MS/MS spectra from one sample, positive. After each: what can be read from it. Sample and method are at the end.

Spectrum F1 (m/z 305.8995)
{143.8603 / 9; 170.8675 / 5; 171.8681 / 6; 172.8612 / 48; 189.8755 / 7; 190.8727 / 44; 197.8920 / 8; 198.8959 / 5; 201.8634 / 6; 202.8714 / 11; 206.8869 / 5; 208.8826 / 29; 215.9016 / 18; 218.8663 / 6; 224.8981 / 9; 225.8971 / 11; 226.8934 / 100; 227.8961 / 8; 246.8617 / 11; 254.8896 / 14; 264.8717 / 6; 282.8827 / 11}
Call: Reads as inorganic or metal-containing ion. Eluted at 742 s.

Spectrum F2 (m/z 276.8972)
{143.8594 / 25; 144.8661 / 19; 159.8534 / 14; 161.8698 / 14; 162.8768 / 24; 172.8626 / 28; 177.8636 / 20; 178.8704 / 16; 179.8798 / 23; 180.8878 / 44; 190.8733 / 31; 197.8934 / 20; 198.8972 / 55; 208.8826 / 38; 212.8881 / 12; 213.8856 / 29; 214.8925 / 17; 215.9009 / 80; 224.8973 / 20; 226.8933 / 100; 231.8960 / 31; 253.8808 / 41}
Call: Reads as inorganic or metal-containing ion. Eluted at 744 s.

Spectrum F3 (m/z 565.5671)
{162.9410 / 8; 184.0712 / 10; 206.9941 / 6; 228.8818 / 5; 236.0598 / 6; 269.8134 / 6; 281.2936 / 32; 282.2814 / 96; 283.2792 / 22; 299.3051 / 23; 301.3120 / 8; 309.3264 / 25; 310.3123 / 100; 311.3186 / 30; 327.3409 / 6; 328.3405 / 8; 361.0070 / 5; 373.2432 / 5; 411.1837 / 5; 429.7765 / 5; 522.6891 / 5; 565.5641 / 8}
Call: The ion is C36H73N2O2+. This scan alone may not settle the call. Eluted at 547 s.

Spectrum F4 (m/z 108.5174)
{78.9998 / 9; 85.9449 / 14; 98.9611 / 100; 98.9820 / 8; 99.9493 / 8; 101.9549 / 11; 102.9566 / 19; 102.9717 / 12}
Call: Reads as inorganic or metal-containing ion. Eluted at 732 s.

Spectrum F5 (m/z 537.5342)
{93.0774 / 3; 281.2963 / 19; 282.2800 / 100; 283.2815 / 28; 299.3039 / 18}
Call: The ion is C34H69N2O2+. This scan alone may not settle the call. Eluted at 675 s.

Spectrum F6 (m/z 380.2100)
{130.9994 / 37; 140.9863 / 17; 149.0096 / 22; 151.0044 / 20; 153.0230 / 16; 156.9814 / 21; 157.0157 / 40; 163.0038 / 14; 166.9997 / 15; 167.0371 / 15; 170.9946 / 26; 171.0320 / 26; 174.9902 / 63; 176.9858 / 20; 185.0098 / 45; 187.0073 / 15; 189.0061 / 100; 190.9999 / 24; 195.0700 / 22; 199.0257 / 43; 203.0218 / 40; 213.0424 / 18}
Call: Reads as metal adduct ion. Eluted at 514 s.

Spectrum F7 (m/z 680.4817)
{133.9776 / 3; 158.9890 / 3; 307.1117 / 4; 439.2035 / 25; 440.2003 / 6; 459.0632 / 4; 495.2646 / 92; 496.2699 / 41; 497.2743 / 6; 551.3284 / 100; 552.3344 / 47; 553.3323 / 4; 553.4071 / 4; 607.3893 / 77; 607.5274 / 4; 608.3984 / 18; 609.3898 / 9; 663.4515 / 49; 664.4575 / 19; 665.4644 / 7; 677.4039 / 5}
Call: Neutral losses: NH3 to 663.4515. [M+NH4]+ of C42H63O4P, probably Tris(2,4-di-tert-butylphenyl)phosphate, CC(C)(C)c1ccc(OP(=O)(Oc2ccc(C(C)(C)C)cc2C(C)(C)C)Oc2ccc(C(C)(C)C)cc2C(C)(C)C)c(C(C)(C)C)c1. Eluted at 670 s.
Structure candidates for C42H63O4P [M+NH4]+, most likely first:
- Tris(2,4-di-tert-butylphenyl)phosphate, CC(C)(C)c1ccc(OP(=O)(Oc2ccc(C(C)(C)C)cc2C(C)(C)C)Oc2ccc(C(C)(C)C)cc2C(C)(C)C)c(C(C)(C)C)c1, p=80%
- none of these, p=20%

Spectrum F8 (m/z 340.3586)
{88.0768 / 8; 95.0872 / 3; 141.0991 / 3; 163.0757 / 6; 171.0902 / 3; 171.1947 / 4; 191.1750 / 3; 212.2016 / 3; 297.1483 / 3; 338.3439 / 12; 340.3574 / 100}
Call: Ion formula probably C22H46NO+. This scan alone may not settle the call. Eluted at 571 s.

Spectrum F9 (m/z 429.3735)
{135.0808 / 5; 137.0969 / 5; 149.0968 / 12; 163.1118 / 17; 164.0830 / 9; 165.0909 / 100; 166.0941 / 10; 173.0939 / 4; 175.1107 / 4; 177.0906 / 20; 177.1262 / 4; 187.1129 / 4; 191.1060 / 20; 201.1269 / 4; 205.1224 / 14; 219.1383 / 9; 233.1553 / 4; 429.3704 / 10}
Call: Likely formula C29H48O2 ([M+H]+, ion C29H49O2+). Class: Prenol lipids. Eluted at 632 s.
Structure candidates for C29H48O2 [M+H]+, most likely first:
- C=C(C)CCCC(C)CCCC(C)CCCC1(C)CCc2c(C)c(O)c(C)c(C)c2O1, p=30%
- C=C(C)C(CCC(C)CCCC(C)C)CCC1(C)CCc2c(C)c(O)c(C)c(C)c2O1, p=3%
- none of these, p=67%

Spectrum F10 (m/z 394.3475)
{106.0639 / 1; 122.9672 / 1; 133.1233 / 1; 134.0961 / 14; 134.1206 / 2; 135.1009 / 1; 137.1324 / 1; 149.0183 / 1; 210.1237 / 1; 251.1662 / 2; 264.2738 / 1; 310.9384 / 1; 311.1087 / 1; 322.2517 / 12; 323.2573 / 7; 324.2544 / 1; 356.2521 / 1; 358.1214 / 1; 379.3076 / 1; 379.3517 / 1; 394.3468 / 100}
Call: [M+H]+ of C28H43N; probably DODPA, CC(C)(C)CC(C)(C)c1ccc(Nc2ccc(C(C)(C)CC(C)(C)C)cc2)cc1 or a near isomer. Class: Benzene and substituted derivatives. This scan alone may not settle the call. Eluted at 597 s.
Structure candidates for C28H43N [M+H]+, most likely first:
- DODPA, CC(C)(C)CC(C)(C)c1ccc(Nc2ccc(C(C)(C)CC(C)(C)C)cc2)cc1, p=43%
- CCCCCC(C)(C)c1ccc(Nc2ccc(C(C)(C)CCCCC)cc2)cc1, p=12%
- CCC(C)(C)C(C)(C)c1ccc(Nc2ccc(C(C)(C)C(C)(C)CC)cc2)cc1, p=4%
- CCCC(C)C(C)(C)c1ccc(Nc2ccc(C(C)(C)C(C)CCC)cc2)cc1, p=3%
- none of these, p=38%

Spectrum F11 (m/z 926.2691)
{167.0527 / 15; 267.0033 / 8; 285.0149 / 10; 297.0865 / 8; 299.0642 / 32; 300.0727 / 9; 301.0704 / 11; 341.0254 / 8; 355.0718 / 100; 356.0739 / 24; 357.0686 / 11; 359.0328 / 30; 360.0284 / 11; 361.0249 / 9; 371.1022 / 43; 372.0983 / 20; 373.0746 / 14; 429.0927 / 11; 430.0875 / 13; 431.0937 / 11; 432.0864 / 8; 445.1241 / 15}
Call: Reads as siloxane background ion. Eluted at 651 s.

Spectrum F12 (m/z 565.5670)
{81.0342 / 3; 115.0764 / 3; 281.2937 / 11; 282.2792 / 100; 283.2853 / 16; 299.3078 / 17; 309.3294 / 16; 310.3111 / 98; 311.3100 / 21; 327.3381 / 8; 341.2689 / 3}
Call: Ion formula probably C36H73N2O2+. This spectrum alone may not be enough to confirm it. Eluted at 579 s.
Structure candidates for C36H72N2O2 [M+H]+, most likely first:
- N-[2-(hexadecanoylamino)ethyl]octadecanamide, CCCCCCCCCCCCCCCCCC(=O)NCCNC(=O)CCCCCCCCCCCCCCC, p=11%
- CCCCCCCCCCCCCCCC(=O)NCCN(CC)C(=O)CCCCCCCCCCCCCCC (in silico), p=5%
- none of these, p=84%

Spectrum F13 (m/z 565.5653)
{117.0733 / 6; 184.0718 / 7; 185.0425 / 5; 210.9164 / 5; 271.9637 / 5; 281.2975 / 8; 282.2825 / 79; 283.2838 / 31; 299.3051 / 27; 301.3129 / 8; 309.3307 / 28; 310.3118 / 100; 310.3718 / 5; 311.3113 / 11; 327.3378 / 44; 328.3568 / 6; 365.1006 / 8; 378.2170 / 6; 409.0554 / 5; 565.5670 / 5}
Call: The ion is C36H73N2O2+. This scan alone may not settle the call. Eluted at 548 s.

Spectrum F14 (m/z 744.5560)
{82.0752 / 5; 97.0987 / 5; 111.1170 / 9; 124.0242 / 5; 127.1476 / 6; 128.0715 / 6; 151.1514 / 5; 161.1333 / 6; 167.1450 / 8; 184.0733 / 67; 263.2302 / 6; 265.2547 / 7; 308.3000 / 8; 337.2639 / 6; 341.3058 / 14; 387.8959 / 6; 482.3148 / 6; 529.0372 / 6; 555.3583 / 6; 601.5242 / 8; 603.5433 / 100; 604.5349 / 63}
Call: Ion formula probably C41H79NO8P+. Class: Glycerophospholipids. Eluted at 534 s.

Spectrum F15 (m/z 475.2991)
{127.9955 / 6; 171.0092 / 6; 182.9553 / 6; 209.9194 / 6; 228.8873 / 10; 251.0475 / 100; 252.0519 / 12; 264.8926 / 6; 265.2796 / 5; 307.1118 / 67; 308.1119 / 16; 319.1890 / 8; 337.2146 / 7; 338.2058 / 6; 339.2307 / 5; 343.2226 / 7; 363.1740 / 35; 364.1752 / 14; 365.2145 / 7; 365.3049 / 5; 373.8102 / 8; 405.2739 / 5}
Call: The ion is C28H44O4P+. This scan alone may not settle the call. Eluted at 497 s.

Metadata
Source: Homo sapiens
MS platform: maXis
Extract: methanol-water (4:1)
Material: breast milk
Method: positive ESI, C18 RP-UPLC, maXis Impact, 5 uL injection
Clinical group: healthy
